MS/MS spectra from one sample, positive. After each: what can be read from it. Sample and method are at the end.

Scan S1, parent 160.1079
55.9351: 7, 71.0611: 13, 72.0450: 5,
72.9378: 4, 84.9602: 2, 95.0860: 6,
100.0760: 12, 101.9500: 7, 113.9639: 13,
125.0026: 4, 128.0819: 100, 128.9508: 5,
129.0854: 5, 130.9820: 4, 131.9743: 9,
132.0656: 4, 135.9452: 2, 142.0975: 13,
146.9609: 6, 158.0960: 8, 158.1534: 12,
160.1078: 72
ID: C6H14N3O2+; most likely C6H13N3O2 as [M+H]+. No structure assigned. Confidence 0.80. Retention time: 184 s.
Annotated peaks: 160.1078 precursor; 142.0975 C6H12N3O+ (loss of H2O); 128.0819 C5H10N3O+ (loss of CH4O); 100.0760 C5H10NO+ (loss of CH4N2O); 72.0450 C3H6NO+ (loss of C3H8N2O); 71.0611 C3H7N2+ (loss of C3H7NO2)

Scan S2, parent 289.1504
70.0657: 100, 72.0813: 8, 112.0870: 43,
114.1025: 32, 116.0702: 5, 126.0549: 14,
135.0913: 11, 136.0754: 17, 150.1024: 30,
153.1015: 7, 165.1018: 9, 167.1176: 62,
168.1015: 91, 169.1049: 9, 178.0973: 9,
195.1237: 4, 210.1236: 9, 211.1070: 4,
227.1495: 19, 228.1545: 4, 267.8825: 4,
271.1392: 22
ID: C11H21N4O5+; most likely C11H20N4O5 as [M+H]+. No structure assigned. Confidence 0.84. Retention time: 185 s.
Annotated peaks: 210.1236 C10H16N3O2+ (loss of CH5NO3); 178.0973 C9H12N3O+; 168.1015 C9H14NO2+; 167.1176 C9H15N2O+; 165.1018 C9H13N2O+; 150.1024 C8H12N3+; 136.0754 C8H10NO+; 135.0913 C8H11N2+; 126.0549 C6H8NO2+; 116.0702 C5H10NO2+; 114.1025 C5H12N3+; 112.0870 C5H10N3+; 72.0813 C4H10N+; 70.0657 C4H8N+

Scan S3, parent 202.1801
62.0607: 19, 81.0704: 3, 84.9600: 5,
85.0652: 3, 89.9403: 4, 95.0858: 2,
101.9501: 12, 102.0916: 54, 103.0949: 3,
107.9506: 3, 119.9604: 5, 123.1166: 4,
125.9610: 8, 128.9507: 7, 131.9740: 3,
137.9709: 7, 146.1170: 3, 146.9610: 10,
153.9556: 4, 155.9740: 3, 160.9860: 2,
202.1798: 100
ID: [M+H]+ of C11H23NO2, probably 4-Hydroxy-1-(2-hydroxyethyl)-2,2,6,6-tetramethylpiperidine, CC1(C)CC(O)CC(C)(C)N1CCO. This scan alone may not settle the call. Confidence 0.73. Retention time: 186 s.
Annotated peaks: 202.1798 precursor; 146.1170 C7H16NO2+ (loss of C4H8); 123.1166 C9H15+ (loss of C2H9NO2); 102.0916 C5H12NO+; 85.0652 C5H9O+; 81.0704 C6H9+; 62.0607 C2H8NO+
Candidates for C11H23NO2 [M+H]+, with the chance of each: 4-Hydroxy-1-(2-hydroxyethyl)-2,2,6,6-tetramethylpiperidine, CC1(C)CC(O)CC(C)(C)N1CCO (0.73); 1-(2-hydroxyethyl)-2,2,5,6-tetramethylpiperidin-4-ol, CC1C(O)CC(C)(C)N(CCO)C1C (0.04); 1-(2-hydroxyethyl)-2,2,5,5-tetramethylpiperidin-4-ol, CC1(C)CN(CCO)C(C)(C)CC1O (0.03); not listed (0.20)

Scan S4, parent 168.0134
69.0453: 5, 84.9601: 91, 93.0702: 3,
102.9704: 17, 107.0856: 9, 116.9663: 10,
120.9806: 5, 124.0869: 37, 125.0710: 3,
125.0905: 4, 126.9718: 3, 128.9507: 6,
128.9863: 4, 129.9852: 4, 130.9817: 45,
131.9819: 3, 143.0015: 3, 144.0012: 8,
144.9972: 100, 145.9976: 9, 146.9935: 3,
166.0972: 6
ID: Not annotated. Retention time: 188 s.

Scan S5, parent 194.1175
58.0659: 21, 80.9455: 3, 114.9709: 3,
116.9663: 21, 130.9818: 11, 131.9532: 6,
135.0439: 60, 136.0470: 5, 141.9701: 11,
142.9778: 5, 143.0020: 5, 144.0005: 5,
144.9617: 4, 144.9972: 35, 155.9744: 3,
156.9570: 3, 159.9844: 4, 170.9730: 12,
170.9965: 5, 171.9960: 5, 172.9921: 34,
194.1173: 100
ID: Tentative composition C11H16NO2+. Retention time: 191 s.

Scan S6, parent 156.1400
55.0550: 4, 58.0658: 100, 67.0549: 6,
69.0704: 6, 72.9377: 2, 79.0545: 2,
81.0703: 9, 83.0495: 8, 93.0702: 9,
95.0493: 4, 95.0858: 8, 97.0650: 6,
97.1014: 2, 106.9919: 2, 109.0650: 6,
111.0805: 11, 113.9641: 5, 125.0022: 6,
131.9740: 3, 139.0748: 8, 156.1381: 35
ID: Tentative composition C9H18NO+. Confidence 0.80. Retention time: 193 s.
Annotated peaks: 156.1381 precursor; 111.0805 C7H11O+ (loss of C2H7N); 97.0650 C6H9O+ (loss of C3H9N); 95.0858 C7H11+ (loss of C2H7NO); 93.0702 C7H9+ (loss of C2H9NO); 83.0495 C5H7O+ (loss of C4H11N); 81.0703 C6H9+ (loss of C3H9NO); 69.0704 C5H9+ (loss of C4H9NO); 67.0549 C5H7+ (loss of C4H11NO); 58.0658 C3H8N+ (loss of C6H10O); 55.0550 C4H7+

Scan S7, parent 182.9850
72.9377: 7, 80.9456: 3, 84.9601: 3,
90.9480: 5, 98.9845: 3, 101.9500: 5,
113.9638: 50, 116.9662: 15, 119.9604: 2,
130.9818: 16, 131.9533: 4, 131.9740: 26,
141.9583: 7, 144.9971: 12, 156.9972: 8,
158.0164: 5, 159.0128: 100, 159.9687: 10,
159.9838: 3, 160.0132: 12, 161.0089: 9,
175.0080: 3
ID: Likely inorganic or metal-containing ion. Confidence 0.80. Retention time: 193 s.

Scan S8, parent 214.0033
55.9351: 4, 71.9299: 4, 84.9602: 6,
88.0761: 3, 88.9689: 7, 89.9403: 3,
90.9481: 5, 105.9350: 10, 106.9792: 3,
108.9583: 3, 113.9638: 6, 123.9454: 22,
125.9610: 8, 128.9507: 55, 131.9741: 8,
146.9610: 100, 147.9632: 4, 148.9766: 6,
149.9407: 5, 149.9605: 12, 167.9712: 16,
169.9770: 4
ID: Likely inorganic or metal-containing ion. Confidence 0.80. Retention time: 193 s.

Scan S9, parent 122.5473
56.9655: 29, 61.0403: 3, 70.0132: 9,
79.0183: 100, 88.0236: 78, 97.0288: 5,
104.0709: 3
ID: No confident match or formula. Retention time: 196 s.

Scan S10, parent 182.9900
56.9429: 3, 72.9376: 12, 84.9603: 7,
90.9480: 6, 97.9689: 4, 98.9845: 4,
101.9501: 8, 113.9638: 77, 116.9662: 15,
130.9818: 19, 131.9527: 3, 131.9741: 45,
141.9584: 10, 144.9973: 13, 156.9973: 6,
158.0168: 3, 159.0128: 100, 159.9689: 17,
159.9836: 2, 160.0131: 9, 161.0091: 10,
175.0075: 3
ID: Likely inorganic or metal-containing ion. Confidence 0.80. Retention time: 197 s.

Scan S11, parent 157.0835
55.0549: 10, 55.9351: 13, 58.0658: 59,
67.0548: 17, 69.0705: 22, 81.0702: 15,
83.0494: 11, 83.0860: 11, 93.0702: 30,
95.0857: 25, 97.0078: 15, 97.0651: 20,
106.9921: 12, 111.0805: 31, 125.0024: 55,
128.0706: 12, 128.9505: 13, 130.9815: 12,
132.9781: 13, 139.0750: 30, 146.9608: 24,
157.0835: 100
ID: Tentative composition C6H14NaO3+. This spectrum alone may not be enough to confirm it. Retention time: 199 s.

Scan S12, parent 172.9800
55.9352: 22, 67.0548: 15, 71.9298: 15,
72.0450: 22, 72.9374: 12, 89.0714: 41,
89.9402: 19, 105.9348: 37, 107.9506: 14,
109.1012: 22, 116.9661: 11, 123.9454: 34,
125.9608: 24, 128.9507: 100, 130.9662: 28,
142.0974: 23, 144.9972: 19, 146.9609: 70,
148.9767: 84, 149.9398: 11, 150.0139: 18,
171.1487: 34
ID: Likely inorganic or metal-containing ion. Confidence 0.80. Retention time: 203 s.

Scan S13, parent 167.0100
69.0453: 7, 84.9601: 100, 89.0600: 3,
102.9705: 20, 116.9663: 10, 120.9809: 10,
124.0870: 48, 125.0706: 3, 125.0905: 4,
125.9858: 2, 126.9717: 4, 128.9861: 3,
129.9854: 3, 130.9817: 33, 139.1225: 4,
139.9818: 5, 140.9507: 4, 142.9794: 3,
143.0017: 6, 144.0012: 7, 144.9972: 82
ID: Likely inorganic or metal-containing ion. Confidence 0.80. Retention time: 208 s.

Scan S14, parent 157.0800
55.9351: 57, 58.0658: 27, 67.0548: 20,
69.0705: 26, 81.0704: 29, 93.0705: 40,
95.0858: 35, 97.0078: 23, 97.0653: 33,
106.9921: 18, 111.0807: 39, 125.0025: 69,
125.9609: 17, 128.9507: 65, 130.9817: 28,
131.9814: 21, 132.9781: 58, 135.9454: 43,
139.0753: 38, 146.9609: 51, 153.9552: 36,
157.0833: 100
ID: By mass alone: 95.0858 C7H11+, 93.0705 C7H9+, 81.0704 C6H9+, 69.0705 C5H9+, 67.0548 C5H7+, 58.0658 C3H8N+. Retention time: 208 s.

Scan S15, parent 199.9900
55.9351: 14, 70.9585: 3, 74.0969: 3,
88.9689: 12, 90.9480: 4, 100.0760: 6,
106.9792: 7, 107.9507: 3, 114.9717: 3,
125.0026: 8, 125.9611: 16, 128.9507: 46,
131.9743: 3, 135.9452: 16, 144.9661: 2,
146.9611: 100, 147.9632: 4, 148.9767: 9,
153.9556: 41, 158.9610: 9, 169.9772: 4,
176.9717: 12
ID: Likely inorganic or metal-containing ion. Confidence 0.80. Retention time: 214 s.

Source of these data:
MS platform: Q Exactive
Preparation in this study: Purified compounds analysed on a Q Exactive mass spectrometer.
Run type: standard
Method: Q Exactive
Data set: Theonella swinhoei standards
